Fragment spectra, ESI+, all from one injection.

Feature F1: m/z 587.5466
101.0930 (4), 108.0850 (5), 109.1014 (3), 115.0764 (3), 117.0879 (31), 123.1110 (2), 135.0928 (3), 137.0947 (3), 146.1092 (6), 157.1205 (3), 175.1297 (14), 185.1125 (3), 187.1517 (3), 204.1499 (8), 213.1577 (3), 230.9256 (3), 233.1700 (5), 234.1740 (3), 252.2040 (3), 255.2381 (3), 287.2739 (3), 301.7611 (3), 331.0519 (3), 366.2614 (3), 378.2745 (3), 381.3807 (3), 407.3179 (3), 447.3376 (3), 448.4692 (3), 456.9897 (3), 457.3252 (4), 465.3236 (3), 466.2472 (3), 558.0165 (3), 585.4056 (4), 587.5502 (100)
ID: Tentative composition C36H72N2NaO2+. Another ion of the same compound would help confirm this. tR 9.1 min.

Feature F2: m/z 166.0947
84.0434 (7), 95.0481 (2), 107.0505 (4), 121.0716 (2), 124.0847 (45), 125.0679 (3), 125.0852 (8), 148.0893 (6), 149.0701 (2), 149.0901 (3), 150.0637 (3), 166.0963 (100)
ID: Neutral losses: C2H2O to 124.0847. Fragments with one fitting formula: 84.0434 C4H6NO+. Candidate ion formulas, none certain: C6H13N3NaO+ 0.16. tR 9.5 min.

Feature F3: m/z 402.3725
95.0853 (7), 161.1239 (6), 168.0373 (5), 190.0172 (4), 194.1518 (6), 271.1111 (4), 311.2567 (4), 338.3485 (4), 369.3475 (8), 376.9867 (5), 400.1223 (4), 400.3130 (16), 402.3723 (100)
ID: Tentative composition C27H48NO+. A better scan would help confirm this. tR 9.4 min.

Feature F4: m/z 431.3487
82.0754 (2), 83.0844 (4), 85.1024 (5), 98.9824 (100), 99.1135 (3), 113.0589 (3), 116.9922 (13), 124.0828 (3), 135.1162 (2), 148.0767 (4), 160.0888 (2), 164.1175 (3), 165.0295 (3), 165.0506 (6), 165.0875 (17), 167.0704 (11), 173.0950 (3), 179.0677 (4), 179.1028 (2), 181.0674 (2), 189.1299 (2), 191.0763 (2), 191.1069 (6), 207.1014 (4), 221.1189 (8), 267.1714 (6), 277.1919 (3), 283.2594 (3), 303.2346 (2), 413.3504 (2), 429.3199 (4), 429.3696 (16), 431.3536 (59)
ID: Tentative composition C28H47O3+. A better scan would help confirm this. Much of the strong signal is not assigned to this ion. tR 9.2 min.

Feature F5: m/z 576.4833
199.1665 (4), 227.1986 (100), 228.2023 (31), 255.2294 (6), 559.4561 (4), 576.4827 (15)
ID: Composition C32H66NO7+; not identified further. Another ion of the same compound would help confirm this. tR 9.2 min.

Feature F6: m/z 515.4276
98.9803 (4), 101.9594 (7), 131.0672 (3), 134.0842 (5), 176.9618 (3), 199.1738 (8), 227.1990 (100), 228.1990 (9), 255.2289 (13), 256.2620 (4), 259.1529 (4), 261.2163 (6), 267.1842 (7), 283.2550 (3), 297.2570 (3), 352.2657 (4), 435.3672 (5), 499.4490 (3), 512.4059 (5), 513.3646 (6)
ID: C30H59O6+; most likely C30H58O6 as [M+H]+. No structure assigned. A better scan would help confirm this. tR 9.3 min.
Ranked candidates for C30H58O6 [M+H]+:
- 2-[2-(2-dodecanoyloxyethoxy)ethoxy]ethyl dodecanoate, CCCCCCCCCCCC(=O)OCCOCCOCCOC(=O)CCCCCCCCCCC (36%)
- none of these (64%)

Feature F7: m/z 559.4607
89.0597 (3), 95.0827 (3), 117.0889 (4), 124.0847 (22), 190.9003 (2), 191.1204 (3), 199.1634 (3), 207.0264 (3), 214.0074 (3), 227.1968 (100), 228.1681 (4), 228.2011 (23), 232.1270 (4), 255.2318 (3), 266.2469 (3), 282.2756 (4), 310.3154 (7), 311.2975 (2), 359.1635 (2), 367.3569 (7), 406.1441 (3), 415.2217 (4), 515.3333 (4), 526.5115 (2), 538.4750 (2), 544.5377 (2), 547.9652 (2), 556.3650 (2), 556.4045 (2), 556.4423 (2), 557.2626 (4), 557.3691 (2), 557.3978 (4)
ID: Tentative composition C32H63O7+. A better scan would help confirm this. Much of the strong signal is not assigned to this ion. tR 9.2 min.

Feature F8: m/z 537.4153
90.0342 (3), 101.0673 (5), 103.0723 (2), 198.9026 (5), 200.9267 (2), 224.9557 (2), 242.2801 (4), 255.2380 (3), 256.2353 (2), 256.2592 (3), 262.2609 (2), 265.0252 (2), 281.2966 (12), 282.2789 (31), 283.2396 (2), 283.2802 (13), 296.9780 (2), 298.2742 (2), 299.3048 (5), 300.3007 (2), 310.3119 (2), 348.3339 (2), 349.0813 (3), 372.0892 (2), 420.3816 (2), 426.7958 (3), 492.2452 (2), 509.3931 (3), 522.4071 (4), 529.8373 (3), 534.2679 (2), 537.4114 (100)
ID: Tentative composition C30H58NaO6+. Another ion of the same compound would help confirm this. tR 9.3 min.

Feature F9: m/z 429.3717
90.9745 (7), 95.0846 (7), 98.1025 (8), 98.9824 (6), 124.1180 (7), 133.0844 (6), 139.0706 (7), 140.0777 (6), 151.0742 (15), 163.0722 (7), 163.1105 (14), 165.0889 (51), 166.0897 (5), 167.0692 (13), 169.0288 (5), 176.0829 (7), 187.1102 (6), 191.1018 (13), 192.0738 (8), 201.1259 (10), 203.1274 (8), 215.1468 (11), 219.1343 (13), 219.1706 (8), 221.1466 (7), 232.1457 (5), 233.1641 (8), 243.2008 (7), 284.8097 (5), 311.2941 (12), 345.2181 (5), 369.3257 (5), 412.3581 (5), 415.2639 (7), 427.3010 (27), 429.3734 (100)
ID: Tentative composition C29H49O2+. tR 9.1 min.

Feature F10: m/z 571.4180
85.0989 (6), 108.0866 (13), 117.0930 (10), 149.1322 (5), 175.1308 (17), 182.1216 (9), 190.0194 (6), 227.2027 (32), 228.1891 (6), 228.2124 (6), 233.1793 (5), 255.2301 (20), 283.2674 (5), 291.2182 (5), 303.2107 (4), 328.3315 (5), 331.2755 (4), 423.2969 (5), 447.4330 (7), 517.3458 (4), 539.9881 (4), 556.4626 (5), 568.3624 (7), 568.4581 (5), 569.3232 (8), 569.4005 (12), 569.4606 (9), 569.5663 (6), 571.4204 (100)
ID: Tentative composition C30H60NaO8+. tR 9.0 min.

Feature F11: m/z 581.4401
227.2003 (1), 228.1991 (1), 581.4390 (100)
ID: Tentative composition C32H62NaO7+. Another ion of the same compound would help confirm this. tR 9.2 min.

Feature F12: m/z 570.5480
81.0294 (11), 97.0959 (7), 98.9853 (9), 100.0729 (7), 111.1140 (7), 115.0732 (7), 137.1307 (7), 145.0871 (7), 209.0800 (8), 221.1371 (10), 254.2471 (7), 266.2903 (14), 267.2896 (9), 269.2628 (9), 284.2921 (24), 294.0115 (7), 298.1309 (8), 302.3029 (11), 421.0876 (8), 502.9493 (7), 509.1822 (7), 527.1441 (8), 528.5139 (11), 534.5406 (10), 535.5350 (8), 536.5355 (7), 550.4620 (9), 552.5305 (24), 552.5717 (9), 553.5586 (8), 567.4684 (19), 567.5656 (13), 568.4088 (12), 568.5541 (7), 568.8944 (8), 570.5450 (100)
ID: Composition C35H72NO4+; not identified further. A better scan would help confirm this. tR 9.7 min.

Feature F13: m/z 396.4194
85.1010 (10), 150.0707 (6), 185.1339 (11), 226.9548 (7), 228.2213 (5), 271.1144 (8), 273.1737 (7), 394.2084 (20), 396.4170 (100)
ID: Tentative composition C26H54NO+. A better scan would help confirm this. tR 9.4 min.

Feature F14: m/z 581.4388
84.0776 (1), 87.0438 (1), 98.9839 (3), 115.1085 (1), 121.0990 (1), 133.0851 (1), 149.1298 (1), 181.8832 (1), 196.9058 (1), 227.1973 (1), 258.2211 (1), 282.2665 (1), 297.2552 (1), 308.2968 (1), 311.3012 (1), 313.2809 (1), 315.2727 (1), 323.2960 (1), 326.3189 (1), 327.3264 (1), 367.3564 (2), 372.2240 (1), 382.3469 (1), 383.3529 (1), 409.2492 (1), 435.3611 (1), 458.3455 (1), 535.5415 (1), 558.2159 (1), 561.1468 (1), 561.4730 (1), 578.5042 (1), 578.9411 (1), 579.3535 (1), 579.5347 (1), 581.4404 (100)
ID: Tentative composition C32H62NaO7+. Another ion of the same compound would help confirm this. tR 9.2 min.

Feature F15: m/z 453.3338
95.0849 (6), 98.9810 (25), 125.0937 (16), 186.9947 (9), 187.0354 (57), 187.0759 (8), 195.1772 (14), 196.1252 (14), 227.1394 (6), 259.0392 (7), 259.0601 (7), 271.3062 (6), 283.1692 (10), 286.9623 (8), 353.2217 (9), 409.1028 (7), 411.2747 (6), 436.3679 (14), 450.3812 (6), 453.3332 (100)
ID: Tentative composition C30H45O3+. A better scan would help confirm this. tR 9.2 min.

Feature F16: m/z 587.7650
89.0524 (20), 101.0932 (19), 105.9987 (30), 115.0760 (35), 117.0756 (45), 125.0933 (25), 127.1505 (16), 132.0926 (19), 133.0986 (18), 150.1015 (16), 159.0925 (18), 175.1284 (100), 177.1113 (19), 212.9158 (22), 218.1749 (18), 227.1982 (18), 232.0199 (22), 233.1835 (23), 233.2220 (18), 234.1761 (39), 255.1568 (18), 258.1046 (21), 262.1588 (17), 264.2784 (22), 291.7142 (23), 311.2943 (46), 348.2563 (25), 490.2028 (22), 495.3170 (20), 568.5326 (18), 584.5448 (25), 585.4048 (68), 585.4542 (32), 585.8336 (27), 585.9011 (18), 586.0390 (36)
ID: Fragments with one fitting formula: 150.1015 C8H12N3+, 115.0760 C6H11O2+. tR 9.1 min.

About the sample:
Sample origin: Homo sapiens
Instrument: maXis impact HD
Sample: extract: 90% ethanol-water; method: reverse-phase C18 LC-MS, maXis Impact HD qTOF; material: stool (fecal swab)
Title: American Gut Phase 1 - Metabolomics
Tags: human, stool, fecal, metabolome
